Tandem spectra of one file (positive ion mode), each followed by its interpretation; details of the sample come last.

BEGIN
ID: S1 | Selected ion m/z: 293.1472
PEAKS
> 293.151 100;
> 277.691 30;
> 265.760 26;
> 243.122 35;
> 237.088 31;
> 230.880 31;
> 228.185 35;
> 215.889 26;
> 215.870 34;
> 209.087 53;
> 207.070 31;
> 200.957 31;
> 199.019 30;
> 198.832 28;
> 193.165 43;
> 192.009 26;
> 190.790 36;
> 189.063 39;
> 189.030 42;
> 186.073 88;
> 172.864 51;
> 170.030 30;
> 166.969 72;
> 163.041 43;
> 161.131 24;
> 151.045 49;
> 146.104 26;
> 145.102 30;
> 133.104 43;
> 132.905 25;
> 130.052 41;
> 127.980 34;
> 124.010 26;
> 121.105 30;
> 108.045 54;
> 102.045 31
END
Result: Ion formula C13H22N2NaO4+; adduct and structure open. This scan alone may not settle the call. Much of the strong signal is not assigned to this ion. Observed at 5.7 min. CE 15.

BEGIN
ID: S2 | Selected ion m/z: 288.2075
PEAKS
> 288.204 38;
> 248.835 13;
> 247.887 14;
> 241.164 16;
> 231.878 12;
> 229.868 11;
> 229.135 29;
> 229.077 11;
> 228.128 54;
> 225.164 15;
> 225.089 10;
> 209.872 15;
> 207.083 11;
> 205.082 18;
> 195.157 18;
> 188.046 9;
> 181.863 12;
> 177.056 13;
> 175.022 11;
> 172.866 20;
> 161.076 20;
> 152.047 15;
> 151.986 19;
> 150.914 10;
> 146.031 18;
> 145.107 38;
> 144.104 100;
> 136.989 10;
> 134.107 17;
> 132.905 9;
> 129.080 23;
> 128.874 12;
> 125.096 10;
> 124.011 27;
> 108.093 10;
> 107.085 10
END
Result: Losses from the precursor: C3H9N to 229.135. Fragments with one fitting formula: 107.085 C8H11+. Formula: undetermined. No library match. Observed at 5.0 min. CE 15.

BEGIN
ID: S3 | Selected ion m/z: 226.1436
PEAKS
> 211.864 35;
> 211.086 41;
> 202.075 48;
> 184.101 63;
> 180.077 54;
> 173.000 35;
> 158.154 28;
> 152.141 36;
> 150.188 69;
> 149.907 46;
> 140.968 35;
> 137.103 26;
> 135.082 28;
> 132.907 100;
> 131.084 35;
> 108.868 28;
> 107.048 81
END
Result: Ion formula probably C12H20NO3+. Much of the strong signal is not assigned to this ion. Observed at 5.2 min. CE 15.

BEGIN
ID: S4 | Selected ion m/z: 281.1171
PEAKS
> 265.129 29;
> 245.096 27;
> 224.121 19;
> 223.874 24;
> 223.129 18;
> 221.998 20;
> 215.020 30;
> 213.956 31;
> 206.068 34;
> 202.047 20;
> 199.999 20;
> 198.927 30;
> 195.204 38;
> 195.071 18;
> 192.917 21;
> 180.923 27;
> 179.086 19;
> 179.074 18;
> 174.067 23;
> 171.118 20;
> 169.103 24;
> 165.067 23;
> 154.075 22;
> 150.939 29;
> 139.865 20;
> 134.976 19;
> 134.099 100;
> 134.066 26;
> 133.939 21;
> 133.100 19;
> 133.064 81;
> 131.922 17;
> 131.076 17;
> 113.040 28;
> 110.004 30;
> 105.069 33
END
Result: Ion formula probably C18H17O3+. This scan alone may not settle the call. Much of the strong signal is not assigned to this ion. Observed at 5.3 min. CE 15.

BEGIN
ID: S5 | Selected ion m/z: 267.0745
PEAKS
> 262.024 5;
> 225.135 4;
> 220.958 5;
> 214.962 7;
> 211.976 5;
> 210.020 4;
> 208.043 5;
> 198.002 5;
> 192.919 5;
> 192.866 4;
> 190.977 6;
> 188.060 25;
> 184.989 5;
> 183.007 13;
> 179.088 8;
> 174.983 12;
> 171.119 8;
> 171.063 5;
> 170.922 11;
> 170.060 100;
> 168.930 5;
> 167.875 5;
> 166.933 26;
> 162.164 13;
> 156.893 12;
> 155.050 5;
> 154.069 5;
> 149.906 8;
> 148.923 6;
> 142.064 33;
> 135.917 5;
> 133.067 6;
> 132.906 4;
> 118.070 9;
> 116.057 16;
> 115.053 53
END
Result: [M+Na]+ of C13H12N2O3, probably Indolyl-3-acryloylglycine, O=C(O)CNC(=O)C=Cc1c[nH]c2ccccc12. Observed at 5.5 min. CE 15.
Peak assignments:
- 170.060: C11H8NO+ (*C(=O)C=Cc1c[nH]c2ccccc12)
- 155.050: C11H7O+ (C2H5N2NaO2 lost)
Possible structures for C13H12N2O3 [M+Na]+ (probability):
- Indolyl-3-acryloylglycine, O=C(O)CNC(=O)C=Cc1c[nH]c2ccccc12, p=0.71
- none of these, p=0.29

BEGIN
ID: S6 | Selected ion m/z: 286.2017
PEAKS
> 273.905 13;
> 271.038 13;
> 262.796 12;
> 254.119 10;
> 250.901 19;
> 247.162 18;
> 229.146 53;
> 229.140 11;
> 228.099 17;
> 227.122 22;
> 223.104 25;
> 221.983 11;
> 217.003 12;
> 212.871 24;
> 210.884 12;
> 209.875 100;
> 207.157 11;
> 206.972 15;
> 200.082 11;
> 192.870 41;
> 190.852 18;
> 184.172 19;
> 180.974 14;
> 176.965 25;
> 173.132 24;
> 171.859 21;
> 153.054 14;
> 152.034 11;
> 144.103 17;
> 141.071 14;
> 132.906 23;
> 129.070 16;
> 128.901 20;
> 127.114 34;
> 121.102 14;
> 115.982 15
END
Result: Ion formula probably C15H28NO4+. This scan alone may not settle the call. Much of the strong signal is not assigned to this ion. Observed at 5.5 min. CE 15.

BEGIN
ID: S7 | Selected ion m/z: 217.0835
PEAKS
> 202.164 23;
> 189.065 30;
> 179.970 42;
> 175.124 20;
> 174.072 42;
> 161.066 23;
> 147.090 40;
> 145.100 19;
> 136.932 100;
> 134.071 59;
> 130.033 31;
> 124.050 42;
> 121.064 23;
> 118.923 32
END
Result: Ion formula probably C11H14NaO3+. This ion alone may not settle the call. Much of the strong signal is not assigned to this ion. Observed at 5.5 min. CE 15.

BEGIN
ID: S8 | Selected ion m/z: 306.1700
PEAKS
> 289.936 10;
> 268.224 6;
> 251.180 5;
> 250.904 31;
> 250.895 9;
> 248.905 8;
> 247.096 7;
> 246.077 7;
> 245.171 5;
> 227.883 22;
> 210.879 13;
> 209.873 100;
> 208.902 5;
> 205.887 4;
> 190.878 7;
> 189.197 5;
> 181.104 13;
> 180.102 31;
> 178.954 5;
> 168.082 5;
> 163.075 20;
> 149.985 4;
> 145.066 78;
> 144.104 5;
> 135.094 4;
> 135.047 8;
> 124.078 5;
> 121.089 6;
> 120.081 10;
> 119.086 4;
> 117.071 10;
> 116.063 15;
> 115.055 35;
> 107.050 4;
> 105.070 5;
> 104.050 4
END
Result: Ion formula probably C17H24NO4+. Much of the strong signal is not assigned to this ion. Observed at 5.6 min. CE 15.

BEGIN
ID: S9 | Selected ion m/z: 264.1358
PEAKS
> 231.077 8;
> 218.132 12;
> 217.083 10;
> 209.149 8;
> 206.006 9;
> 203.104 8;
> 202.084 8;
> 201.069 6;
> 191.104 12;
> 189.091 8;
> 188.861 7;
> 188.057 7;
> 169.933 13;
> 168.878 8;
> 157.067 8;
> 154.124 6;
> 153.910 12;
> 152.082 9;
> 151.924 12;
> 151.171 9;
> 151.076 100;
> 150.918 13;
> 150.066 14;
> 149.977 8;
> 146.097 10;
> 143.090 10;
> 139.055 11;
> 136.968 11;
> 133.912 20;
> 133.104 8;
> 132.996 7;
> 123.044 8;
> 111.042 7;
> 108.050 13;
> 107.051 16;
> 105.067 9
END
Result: Losses from the precursor: CH2O2 to 218.132. Fragments with one fitting formula: 154.124 C9H16NO+, 146.097 C10H12N+. Formula: undetermined. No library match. Observed at 5.4 min. CE 15.

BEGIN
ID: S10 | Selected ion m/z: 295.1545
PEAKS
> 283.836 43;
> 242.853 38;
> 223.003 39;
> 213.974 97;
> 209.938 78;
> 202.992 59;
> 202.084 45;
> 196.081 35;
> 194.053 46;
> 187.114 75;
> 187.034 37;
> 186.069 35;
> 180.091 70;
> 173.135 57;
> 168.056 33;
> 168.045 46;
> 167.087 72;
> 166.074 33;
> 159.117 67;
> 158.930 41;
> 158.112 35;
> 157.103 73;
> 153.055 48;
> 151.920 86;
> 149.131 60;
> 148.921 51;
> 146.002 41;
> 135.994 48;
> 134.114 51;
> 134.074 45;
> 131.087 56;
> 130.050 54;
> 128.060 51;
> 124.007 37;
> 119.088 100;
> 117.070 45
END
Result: Ion formula probably C16H23O5+. Much of the strong signal is not assigned to this ion. Observed at 5.7 min. CE 15.

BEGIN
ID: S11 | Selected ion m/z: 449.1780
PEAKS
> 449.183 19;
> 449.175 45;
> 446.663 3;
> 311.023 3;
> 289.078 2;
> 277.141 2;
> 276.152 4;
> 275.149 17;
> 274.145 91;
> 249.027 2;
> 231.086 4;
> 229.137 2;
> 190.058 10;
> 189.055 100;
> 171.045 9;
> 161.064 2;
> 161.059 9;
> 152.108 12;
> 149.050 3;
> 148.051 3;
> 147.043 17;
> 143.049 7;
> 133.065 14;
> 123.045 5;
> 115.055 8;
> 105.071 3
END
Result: Fragments with one fitting formula: 152.108 C9H14NO+, 115.055 C9H7+. Formula: undetermined. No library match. Observed at 5.0 min. CE 15.

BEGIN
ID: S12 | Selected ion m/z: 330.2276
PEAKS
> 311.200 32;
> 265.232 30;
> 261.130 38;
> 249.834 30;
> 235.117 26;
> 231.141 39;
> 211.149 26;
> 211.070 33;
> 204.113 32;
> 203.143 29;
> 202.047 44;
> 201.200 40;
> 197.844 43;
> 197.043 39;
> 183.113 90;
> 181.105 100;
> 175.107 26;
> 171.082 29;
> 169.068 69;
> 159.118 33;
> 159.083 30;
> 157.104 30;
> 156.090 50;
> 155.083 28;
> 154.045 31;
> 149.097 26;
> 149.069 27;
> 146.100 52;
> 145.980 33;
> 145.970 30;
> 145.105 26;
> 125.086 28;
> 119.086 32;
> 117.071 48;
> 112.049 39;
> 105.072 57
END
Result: Ion formula probably C17H32NO5+. This scan alone may not settle the call. Much of the strong signal is not assigned to this ion. Observed at 5.7 min. CE 15.

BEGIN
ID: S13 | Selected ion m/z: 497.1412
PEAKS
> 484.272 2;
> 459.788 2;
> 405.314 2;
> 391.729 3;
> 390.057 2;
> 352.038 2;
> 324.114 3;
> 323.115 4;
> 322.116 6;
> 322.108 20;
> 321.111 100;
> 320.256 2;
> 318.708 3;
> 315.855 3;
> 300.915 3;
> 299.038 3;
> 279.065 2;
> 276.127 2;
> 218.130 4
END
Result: Ion formula probably C24H26NaO10+. This scan alone may not settle the call. Observed at 5.3 min. CE 15.
Peak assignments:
- 321.111: C18H18NaO4+ (C6H8O6 lost)

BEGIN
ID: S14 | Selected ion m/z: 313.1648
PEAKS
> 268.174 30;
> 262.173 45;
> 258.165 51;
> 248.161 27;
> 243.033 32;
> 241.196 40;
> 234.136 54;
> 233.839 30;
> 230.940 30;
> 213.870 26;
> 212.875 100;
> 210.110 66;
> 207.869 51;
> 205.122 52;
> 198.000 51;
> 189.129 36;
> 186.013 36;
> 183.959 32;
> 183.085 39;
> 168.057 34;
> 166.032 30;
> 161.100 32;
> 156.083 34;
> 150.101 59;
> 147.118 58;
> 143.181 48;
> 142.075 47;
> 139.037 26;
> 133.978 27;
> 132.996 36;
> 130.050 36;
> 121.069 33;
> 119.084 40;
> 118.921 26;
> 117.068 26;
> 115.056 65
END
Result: Ion formula probably C16H25O6+. This ion alone may not settle the call. Much of the strong signal is not assigned to this ion. Observed at 5.7 min. CE 15.

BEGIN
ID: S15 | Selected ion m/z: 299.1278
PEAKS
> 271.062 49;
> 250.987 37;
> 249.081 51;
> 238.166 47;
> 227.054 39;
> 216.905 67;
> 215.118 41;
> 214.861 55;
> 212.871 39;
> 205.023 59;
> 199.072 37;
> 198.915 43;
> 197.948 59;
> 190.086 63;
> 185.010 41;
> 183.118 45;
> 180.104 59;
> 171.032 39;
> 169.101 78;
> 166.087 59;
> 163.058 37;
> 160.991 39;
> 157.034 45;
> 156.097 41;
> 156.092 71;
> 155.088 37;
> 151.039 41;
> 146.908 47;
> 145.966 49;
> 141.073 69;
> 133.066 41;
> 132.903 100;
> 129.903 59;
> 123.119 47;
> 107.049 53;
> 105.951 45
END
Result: Ion formula C18H19O4+; adduct and structure open. This scan alone may not settle the call. Much of the strong signal is not assigned to this ion. Observed at 5.3 min. CE 15.

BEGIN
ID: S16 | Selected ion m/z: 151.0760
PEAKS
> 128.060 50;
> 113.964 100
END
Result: Ion formula C9H11O2+; adduct and structure open. This scan alone may not settle the call. Much of the strong signal is not assigned to this ion. The spectrum may be mixed. Observed at 5.1 min. CE 15.

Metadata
Instrument: Waters SYNAPT G2-S
